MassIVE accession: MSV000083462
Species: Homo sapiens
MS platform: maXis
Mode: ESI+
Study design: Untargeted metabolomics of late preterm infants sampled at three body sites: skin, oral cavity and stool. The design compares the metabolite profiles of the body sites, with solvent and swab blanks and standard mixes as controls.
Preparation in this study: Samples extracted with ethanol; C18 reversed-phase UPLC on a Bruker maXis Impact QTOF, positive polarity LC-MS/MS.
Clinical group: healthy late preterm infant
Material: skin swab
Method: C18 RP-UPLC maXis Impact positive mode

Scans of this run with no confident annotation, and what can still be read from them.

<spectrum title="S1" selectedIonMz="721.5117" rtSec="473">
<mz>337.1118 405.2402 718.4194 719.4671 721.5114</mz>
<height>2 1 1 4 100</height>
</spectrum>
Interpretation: Tentative composition C36H74NaO12+. This ion alone may not settle the call.

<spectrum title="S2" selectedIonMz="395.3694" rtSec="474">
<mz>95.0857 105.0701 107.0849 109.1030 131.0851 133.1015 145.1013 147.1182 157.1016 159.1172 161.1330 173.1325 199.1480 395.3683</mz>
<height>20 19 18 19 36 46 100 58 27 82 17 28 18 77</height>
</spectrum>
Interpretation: Tentative composition C29H47+. Class: Steroids and steroid derivatives. Confidence 0.88.
Fragment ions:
  95.0857: C7H11+
  105.0701: C8H9+
  107.0849: C8H11+
  109.1030: C8H13+
  131.0851: C10H11+
  133.1015: C10H13+
  145.1013: C11H13+
  147.1182: C11H15+
  157.1016: C12H13+
  159.1172: C12H15+
  161.1330: C12H17+
  173.1325: C13H17+
  199.1480: C15H19+ (loss of C14H28)
  395.3683: C29H47+ precursor
Structure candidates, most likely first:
  0.19 Ikshusterol, CCC(CCC(C)C1CCC2C3C(O)C=C4CC(O)CCC4(C)C3CCC12C)C(C)C as [M+H-2H2O]+
  0.04 Stigmast-4-ene-3,6-diol, CCC(CCC(C)C1CCC2C3CC(O)C4=CC(O)CCC4(C)C3CCC12C)C(C)C as [M+H-2H2O]+
  0.04 CCC(CCC(C)C1CCC2C3C=CC4=CC=CCC4(C)C3CCC12C)C(C)C as [M+H]+
  0.73 something else

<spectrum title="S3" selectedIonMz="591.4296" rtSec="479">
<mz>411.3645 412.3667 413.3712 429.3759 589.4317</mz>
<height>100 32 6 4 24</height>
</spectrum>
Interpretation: Likely formula C35H58O7 ([M+H]+, ion C35H59O7+). A better scan would help confirm this. Confidence 0.88.
Fragment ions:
  411.3645: C29H47O+ (loss of C6H12O6)
Structure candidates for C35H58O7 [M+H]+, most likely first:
  0.43 CCC(CCC(C)C1CCC2C3C(=O)C=C4CC(OC5OC(CO)C(O)C(O)C5O)CCC4(C)C3CCC12C)C(C)C
  0.57 something else

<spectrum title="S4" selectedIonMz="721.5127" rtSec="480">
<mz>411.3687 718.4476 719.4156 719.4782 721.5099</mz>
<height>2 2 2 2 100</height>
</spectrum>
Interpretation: Tentative composition C36H74NaO12+. This ion alone may not settle the call.

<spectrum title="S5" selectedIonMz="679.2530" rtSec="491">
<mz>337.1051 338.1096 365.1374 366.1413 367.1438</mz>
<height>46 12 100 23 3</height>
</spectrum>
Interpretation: Tentative formulas, best first: C40H39O10+ 0.12. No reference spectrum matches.

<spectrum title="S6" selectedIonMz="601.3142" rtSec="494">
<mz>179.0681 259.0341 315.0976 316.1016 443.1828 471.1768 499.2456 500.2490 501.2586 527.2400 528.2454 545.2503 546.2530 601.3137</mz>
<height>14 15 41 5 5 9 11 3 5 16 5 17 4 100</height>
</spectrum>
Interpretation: Likely formula C28H51O10P ([M+Na]+, ion C28H51NaO10P+). A better scan would help confirm this. Confidence 0.79.
Fragment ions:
  179.0681: C8H12NaO3+
  443.1828: C19H33NaO8P+ (loss of C9H18O2)
  471.1768: C20H33NaO9P+ (loss of C8H18O)
  527.2400: C24H41NaO9P+ (loss of C4H10O)
  545.2503: C24H43NaO10P+ (loss of C4H8)
  601.3137: C28H51NaO10P+ precursor

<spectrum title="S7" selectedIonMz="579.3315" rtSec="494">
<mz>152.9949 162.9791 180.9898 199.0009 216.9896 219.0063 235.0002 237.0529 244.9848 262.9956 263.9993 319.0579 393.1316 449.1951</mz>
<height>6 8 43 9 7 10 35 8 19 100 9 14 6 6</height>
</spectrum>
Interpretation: Likely formula C28H51O10P ([M+H]+, ion C28H52O10P+). A better scan would help confirm this. Confidence 0.79.
Fragment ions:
  152.9949: C3H6O5P+
  162.9791: C4H4O5P+
  180.9898: C4H6O6P+
  216.9896: C7H6O6P+
  244.9848: C8H6O7P+
  393.1316: C16H26O9P+ (loss of C12H26O)
  449.1951: C20H34O9P+ (loss of C8H18O)
Structure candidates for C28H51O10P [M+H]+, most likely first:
  0.13 CCCCOC(=O)CC(C(=O)OCCCC)P(=O)(OCCCC)C(CC(=O)OCCCC)C(=O)OCCCC (in silico)
  0.87 something else

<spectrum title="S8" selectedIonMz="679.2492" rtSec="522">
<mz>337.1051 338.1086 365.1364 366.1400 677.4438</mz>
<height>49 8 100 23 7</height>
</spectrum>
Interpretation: Tentative formulas, best first: C29H43O18+ 0.10. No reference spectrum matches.

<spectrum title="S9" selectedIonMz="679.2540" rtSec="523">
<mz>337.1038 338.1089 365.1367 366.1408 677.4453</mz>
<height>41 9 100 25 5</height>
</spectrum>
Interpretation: Tentative formulas, best first: C40H39O10+ 0.14. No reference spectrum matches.

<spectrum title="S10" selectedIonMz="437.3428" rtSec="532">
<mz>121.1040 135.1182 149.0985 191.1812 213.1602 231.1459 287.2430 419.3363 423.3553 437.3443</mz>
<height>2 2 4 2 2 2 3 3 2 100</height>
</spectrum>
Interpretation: Composition C30H45O2+; not identified further. A better scan would help confirm this.

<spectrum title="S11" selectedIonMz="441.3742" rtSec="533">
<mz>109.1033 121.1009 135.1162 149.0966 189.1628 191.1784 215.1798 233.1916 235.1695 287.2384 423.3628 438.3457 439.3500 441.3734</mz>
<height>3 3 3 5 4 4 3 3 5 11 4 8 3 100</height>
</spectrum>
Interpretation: Likely formula C30H48O2 ([M+H]+, ion C30H49O2+). A better scan would help confirm this. Confidence 0.71.
Fragment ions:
  109.1033: C8H13+
  121.1009: C9H13+
  135.1162: C10H15+
  149.0966: C10H13O+
  189.1628: C14H21+
  191.1784: C14H23+
  215.1798: C16H23+
  233.1916: C16H25O+
  235.1695: C15H23O2+
  287.2384: C20H31O+ (loss of C10H18O)
  423.3628: C30H47O+ (loss of H2O)
  441.3734: C30H49O2+ precursor
Structure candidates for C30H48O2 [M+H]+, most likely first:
  0.12 11-oxo-alpha-amyrin, CC1CCC2(C)CCC3(C)C(=CC(=O)C4C5(C)CCC(O)C(C)(C)C5CCC43C)C2C1C
  0.10 11-oxo-beta-amyrin, CC1(C)CCC2(C)CCC3(C)C(=CC(=O)C4C5(C)CCC(O)C(C)(C)C5CCC43C)C2C1
  0.78 something else

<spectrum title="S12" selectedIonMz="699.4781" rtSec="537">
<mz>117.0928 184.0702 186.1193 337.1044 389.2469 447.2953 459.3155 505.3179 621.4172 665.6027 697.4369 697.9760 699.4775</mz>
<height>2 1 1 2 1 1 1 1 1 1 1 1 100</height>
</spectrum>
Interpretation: Tentatively the lipid PC 30:4 (C38H68NO8P, [M+H]+). The selected precursor is its M+1 isotope peak. Confidence 0.59.

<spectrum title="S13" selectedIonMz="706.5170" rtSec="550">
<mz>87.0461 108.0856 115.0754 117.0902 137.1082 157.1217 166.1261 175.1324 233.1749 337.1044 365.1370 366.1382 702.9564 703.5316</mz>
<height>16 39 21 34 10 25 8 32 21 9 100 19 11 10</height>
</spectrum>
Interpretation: Tentative composition C41H73NO6P+. This ion alone may not settle the call.

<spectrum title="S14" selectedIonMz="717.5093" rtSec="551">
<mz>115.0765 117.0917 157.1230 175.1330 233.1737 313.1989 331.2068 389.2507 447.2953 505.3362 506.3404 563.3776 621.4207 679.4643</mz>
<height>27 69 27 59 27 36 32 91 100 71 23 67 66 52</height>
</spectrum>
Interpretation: Tentative formulas, best first: C39H74O9P+ 0.31; C46H69O6+ 0.19. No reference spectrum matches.

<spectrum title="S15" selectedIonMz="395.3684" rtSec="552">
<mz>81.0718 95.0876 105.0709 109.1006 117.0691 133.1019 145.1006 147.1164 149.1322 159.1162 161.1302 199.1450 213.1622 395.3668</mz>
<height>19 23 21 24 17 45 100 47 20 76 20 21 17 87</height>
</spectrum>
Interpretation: Tentative composition C29H47+. Confidence 0.88.
Fragment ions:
  81.0718: C6H9+
  95.0876: C7H11+
  105.0709: C8H9+
  109.1006: C8H13+
  117.0691: C9H9+
  133.1019: C10H13+
  145.1006: C11H13+
  147.1164: C11H15+
  149.1322: C11H17+
  159.1162: C12H15+
  213.1622: C16H21+ (loss of C13H26)
  395.3668: C29H47+ precursor
Structure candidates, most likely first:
  0.19 Ikshusterol, CCC(CCC(C)C1CCC2C3C(O)C=C4CC(O)CCC4(C)C3CCC12C)C(C)C as [M+H-2H2O]+
  0.04 Stigmast-4-ene-3,6-diol, CCC(CCC(C)C1CCC2C3CC(O)C4=CC(O)CCC4(C)C3CCC12C)C(C)C as [M+H-2H2O]+
  0.04 CCC(CCC(C)C1CCC2C3C=CC4=CC=CCC4(C)C3CCC12C)C(C)C as [M+H]+
  0.73 something else

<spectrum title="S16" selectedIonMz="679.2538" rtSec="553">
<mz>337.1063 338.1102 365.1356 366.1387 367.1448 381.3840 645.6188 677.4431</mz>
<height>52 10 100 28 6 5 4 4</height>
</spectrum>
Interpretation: Tentative formulas, best first: C40H39O10+ 0.30. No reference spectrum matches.

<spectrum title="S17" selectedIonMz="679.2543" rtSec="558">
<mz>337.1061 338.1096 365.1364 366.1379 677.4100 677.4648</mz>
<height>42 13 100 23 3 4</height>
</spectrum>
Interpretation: Tentative formulas, best first: C40H39O10+ 0.13. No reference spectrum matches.

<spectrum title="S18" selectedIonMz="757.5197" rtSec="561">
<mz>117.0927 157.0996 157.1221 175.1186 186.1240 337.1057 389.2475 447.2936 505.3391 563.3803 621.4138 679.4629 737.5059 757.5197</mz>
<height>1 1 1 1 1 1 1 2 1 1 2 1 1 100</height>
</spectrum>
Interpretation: Tentative composition C42H75N2NaO6P+. This ion alone may not settle the call. Confidence 0.78.
Fragment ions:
  117.0927: C6H13O2+
  157.1221: C9H17O2+
  186.1240: C11H17NNa+
  447.2936: C20H45N2NaO5P+
  757.5197: C42H75N2NaO6P+ precursor

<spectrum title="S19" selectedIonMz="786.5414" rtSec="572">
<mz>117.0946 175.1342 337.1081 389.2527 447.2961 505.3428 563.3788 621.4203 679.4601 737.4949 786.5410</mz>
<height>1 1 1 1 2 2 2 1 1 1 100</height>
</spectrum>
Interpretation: Tentative composition C44H78NNaO7P+. This ion alone may not settle the call.

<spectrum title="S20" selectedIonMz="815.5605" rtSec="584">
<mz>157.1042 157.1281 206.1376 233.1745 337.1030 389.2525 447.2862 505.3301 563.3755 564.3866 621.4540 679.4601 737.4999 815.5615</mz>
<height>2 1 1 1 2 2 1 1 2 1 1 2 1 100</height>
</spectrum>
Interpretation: Tentative composition C46H81NaO8P+. This ion alone may not settle the call.

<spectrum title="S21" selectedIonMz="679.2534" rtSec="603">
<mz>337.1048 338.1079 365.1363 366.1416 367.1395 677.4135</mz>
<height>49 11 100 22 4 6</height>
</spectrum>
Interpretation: Tentative formulas, best first: C40H39O10+ 0.13. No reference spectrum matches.

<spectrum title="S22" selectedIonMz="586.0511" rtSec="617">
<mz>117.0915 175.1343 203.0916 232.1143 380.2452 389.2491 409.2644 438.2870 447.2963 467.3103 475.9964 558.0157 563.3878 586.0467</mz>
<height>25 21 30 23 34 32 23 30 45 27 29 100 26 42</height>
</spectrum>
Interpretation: Precursor loses C2H4 to 558.0157. No formula scored well. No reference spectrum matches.

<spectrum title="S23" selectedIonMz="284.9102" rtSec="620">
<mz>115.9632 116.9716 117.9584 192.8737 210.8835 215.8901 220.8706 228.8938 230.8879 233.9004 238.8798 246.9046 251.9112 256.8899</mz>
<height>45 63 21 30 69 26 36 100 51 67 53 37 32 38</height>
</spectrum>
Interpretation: Reads as inorganic or metal-containing ion. Confidence 0.80.

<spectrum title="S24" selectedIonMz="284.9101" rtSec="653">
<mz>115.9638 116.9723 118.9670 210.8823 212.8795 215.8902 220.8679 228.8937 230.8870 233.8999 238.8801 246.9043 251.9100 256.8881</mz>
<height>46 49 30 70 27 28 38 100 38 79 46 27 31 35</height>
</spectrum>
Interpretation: Reads as inorganic or metal-containing ion. Confidence 0.80.

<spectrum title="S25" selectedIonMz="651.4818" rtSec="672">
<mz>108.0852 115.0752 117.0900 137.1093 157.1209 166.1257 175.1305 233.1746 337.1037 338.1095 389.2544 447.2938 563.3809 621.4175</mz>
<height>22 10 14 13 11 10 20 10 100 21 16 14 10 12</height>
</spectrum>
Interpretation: Small ions: 137.1093 C8H13N2+. No formula scored well. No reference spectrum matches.

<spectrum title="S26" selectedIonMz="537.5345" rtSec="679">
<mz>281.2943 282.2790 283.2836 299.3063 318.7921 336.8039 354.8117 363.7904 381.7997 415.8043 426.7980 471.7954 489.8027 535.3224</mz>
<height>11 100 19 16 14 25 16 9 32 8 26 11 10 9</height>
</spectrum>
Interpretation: Tentatively N-[2-(hexadecanoylamino)ethyl]hexadecanamide, CCCCCCCCCCCCCCCC(=O)NCCNC(=O)CCCCCCCCCCCCCCC or a related isomer (C34H68N2O2, [M+H]+). Some main peaks are unassigned, so the spectrum may be mixed.

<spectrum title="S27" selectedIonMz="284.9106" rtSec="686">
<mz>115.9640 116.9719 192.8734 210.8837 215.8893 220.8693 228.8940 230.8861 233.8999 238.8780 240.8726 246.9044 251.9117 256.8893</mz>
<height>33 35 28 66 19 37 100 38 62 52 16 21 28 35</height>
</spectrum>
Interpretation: Reads as inorganic or metal-containing ion. Confidence 0.80.

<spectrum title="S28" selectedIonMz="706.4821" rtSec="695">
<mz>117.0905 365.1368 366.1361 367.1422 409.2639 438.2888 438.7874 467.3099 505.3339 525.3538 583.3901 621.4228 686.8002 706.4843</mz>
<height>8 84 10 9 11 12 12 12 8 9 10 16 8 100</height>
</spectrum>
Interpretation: Tentative formulas, best first: C40H69NO7P+ 0.20. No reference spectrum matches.

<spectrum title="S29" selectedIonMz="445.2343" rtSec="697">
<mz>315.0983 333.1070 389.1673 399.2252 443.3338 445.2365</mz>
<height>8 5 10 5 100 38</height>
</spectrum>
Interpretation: Tentative composition C20H39NaO7P+. Some main peaks are unassigned, so the spectrum may be mixed.
